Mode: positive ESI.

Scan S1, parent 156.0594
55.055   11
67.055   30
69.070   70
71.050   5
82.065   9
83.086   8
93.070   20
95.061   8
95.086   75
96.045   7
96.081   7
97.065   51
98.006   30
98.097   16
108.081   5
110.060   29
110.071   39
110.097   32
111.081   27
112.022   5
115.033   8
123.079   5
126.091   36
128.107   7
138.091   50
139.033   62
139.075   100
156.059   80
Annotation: Mass differences fit NH3 to 139.033. Low-mass fragments fit 111.081 C7H11O+, 110.071 C5H8N3+, 97.065 C6H9O+, 96.081 C6H10N+, 95.086 C7H11+, 95.061 C5H7N2+, 93.070 C7H9+, 83.086 C6H11+, 82.065 C5H8N+, 69.070 C5H9+, 67.055 C5H7+, 55.055 C4H7+. Often a marker: 110.071 (histidine immonium); isomers are possible. Formula: undetermined. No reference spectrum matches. Eluted at 2.1 min.

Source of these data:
Source given for the study: environmental samples
Mass spectrometer: Q Exactive
Study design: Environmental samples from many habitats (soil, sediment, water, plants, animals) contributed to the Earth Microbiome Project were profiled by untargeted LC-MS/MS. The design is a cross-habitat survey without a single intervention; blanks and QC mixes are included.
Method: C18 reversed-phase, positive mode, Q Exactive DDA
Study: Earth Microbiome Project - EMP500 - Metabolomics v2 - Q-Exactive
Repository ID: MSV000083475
